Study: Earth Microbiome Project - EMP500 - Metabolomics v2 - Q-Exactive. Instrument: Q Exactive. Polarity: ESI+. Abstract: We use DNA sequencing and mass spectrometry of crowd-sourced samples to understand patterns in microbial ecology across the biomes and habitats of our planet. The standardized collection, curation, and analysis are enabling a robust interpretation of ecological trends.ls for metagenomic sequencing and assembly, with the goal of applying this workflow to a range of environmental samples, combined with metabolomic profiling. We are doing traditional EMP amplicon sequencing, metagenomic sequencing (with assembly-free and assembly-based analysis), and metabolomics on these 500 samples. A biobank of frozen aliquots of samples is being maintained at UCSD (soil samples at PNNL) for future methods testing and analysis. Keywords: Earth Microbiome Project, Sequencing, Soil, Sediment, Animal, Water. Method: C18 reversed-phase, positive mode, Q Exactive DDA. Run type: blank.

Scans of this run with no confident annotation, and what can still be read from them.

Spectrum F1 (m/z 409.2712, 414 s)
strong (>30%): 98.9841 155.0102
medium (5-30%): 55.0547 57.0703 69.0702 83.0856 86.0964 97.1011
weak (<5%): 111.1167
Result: Ion C20H42O6P+, likely [M+H]+ of C20H41O6P; structure open.
Annotated peaks: m/z 155.0102 C3H8O5P+; m/z 111.1167 C8H15+; m/z 98.9841 H4O4P+; m/z 97.1011 C7H13+; m/z 83.0856 C6H11+; m/z 69.0702 C5H9+; m/z 57.0703 C4H9+; m/z 55.0547 C4H7+

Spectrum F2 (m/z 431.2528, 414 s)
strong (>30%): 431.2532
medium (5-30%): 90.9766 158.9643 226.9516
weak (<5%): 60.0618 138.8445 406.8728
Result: Ion formula C20H41NaO6P+; adduct and structure open. Another ion of the same compound would help confirm this.

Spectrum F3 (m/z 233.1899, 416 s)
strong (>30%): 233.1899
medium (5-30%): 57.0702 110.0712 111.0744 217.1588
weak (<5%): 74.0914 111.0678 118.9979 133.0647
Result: Ion formula C16H25O+; adduct and structure open. A better scan would help confirm this.

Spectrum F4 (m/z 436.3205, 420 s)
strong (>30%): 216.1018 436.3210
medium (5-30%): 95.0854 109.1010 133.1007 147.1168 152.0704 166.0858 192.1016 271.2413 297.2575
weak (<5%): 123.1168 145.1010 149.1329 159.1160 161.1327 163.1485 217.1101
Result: Ion formula probably C29H42NO2+.
Annotated peaks: m/z 436.3210 C29H42NO2+ (precursor); m/z 297.2575 C22H33+; m/z 271.2413 C20H31+; m/z 216.1018 C13H14NO2+; m/z 192.1016 C11H14NO2+; m/z 166.0858 C9H12NO2+; m/z 163.1485 C12H19+; m/z 161.1327 C12H17+; m/z 159.1160 C12H15+; m/z 152.0704 C8H10NO2+; m/z 149.1329 C11H17+; m/z 147.1168 C11H15+; m/z 145.1010 C11H13+; m/z 133.1007 C10H13+; m/z 123.1168 C9H15+; m/z 109.1010 C8H13+; m/z 95.0854 C7H11+

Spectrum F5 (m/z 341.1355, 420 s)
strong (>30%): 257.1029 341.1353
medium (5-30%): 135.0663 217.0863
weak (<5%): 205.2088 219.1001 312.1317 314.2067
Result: Ion C16H17N6O3+, likely [M+H]+ of C16H16N6O3; structure open.
Annotated peaks: m/z 341.1353 C16H17N6O3+ (precursor); m/z 257.1029 C13H13N4O2+; m/z 135.0663 C6H7N4+
Candidates for C16H16N6O3 [M+H]+, with the chance of each: 0.13 clathridimine, CN1C(=N)NC(=Nc2nc(Cc3ccc4c(c3)OCO4)cn2C)C1=O; 0.05 Cc1noc(CNc2ncc(Cc3ccc4c(c3)OCO4)c(N)n2)n1 (in silico); 0.82 none of these

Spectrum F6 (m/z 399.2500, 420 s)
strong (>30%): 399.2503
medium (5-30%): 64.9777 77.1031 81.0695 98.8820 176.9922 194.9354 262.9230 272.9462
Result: Ion formula C23H36NaO4+; adduct and structure open. A better scan would help confirm this.

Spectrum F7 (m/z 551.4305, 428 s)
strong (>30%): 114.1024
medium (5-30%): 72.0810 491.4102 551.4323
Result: Losses from the precursor: C2H4O2 to 491.4102. Small ions: 114.1024 C5H12N3+, 72.0810 C4H10N+.

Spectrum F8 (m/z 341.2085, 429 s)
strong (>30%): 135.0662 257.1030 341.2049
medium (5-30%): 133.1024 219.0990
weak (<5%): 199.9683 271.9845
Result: Ion formula probably C20H30NaO3+. Another ion of the same compound would help confirm this.

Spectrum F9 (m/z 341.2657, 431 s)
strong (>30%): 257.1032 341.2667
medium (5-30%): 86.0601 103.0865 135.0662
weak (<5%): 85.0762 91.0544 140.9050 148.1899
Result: Ion formula C18H38NaO4+; adduct and structure open. Another ion of the same compound would help confirm this.

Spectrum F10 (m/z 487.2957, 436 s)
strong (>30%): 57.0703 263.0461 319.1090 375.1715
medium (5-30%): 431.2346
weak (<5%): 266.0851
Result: Tentatively CC(C)(C)c1cc2c(c(C(C)(C)C)c1)OP(=O)(O)Oc1c(cc(C(C)(C)C)cc1C(C)(C)C)C2 (C29H43O4P, [M+H]+). Likely class: Organic phosphoric acids and derivatives.
Annotated peaks: m/z 431.2346 C25H36O4P+; m/z 375.1715 C21H28O4P+; m/z 319.1090 C17H20O4P+; m/z 263.0461 C13H12O4P+; m/z 57.0703 C4H9+
Candidates for C29H43O4P [M+H]+, with the chance of each: 0.53 CC(C)(C)c1cc2c(c(C(C)(C)C)c1)OP(=O)(O)Oc1c(cc(C(C)(C)C)cc1C(C)(C)C)C2; 0.04 CC(C)(C)c1ccc2c(C(C)(C)C)c1Cc1c(C(C)(C)C)ccc(c1C(C)(C)C)OP(=O)(O)O2; 0.04 COP1(=O)Oc2c(cc(C(C)(C)C)cc2C(C)(C)C)-c2cc(C(C)(C)C)cc(C(C)(C)C)c2O1; 0.04 CC(C)(C)c1cc2c(c(C(C)(C)C)c1)Cc1c(cc(C(C)(C)C)cc1C(C)(C)C)OP(=O)(O)O2; 0.35 none of these

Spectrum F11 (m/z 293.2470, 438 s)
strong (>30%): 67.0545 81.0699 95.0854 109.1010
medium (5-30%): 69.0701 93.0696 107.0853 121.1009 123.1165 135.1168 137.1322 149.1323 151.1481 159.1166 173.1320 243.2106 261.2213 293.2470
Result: A weak lead: FA 18:3 methyl ester, C19H32O2, [M+H]+.
Annotated peaks: m/z 293.2470 C19H33O2+ (precursor); m/z 261.2213 C18H29O+; m/z 243.2106 C18H27+; m/z 159.1166 C12H15+; m/z 151.1481 C11H19+; m/z 149.1323 C11H17+; m/z 137.1322 C10H17+; m/z 135.1168 C10H15+; m/z 123.1165 C9H15+; m/z 121.1009 C9H13+; m/z 109.1010 C8H13+; m/z 107.0853 C8H11+; m/z 95.0854 C7H11+; m/z 93.0696 C7H9+; m/z 81.0699 C6H9+; m/z 69.0701 C5H9+; m/z 67.0545 C5H7+

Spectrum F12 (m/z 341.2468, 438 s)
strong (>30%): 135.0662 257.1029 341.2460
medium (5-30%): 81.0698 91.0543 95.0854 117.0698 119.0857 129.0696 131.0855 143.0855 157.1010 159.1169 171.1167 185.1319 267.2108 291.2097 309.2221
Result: Ion formula C23H33O2+; adduct and structure open.
Annotated peaks: m/z 341.2460 C23H33O2+ (precursor); m/z 291.2097 C22H27+; m/z 267.2108 C20H27+; m/z 185.1319 C14H17+; m/z 171.1167 C13H15+; m/z 159.1169 C12H15+; m/z 157.1010 C12H13+; m/z 143.0855 C11H11+; m/z 131.0855 C10H11+; m/z 129.0696 C10H9+; m/z 119.0857 C9H11+; m/z 117.0698 C9H9+; m/z 95.0854 C7H11+; m/z 91.0543 C7H7+; m/z 81.0698 C6H9+

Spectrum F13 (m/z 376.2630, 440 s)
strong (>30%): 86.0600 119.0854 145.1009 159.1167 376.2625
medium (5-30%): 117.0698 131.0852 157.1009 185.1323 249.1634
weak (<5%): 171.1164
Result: Ion formula probably C26H34NO+.
Annotated peaks: m/z 376.2625 C26H34NO+ (precursor); m/z 249.1634 C19H21+; m/z 185.1323 C14H17+; m/z 171.1164 C13H15+; m/z 159.1167 C12H15+; m/z 157.1009 C12H13+; m/z 145.1009 C11H13+; m/z 131.0852 C10H11+; m/z 119.0854 C9H11+; m/z 117.0698 C9H9+; m/z 86.0600 C4H8NO+

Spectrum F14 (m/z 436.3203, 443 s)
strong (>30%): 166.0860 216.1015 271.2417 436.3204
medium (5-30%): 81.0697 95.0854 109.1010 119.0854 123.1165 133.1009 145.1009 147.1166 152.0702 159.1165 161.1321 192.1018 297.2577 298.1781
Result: Ion formula probably C29H42NO2+. May be an in-source fragment.
Annotated peaks: m/z 436.3204 C29H42NO2+ (precursor); m/z 297.2577 C22H33+; m/z 271.2417 C20H31+; m/z 216.1015 C13H14NO2+; m/z 192.1018 C11H14NO2+; m/z 166.0860 C9H12NO2+; m/z 161.1321 C12H17+; m/z 159.1165 C12H15+; m/z 152.0702 C8H10NO2+; m/z 147.1166 C11H15+; m/z 145.1009 C11H13+; m/z 133.1009 C10H13+; m/z 123.1165 C9H15+; m/z 119.0854 C9H11+; m/z 109.1010 C8H13+; m/z 95.0854 C7H11+; m/z 81.0697 C6H9+

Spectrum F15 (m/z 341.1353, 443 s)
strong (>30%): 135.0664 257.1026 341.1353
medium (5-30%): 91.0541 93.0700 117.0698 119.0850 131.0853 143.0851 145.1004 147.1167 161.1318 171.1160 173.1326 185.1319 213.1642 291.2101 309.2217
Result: Ion formula probably C16H17N6O3+. A better scan would help confirm this.
Annotated peaks: m/z 341.1353 C16H17N6O3+ (precursor); m/z 257.1026 C13H13N4O2+; m/z 145.1004 C11H13+; m/z 143.0851 C11H11+; m/z 135.0664 C6H7N4+; m/z 131.0853 C10H11+; m/z 119.0850 C9H11+; m/z 117.0698 C9H9+; m/z 93.0700 C7H9+; m/z 91.0541 C7H7+
Candidates for C16H16N6O3 [M+H]+, with the chance of each: 0.16 clathridimine, CN1C(=N)NC(=Nc2nc(Cc3ccc4c(c3)OCO4)cn2C)C1=O; 0.03 Cc1noc(CNc2ncc(Cc3ccc4c(c3)OCO4)c(N)n2)n1 (in silico); 0.81 none of these
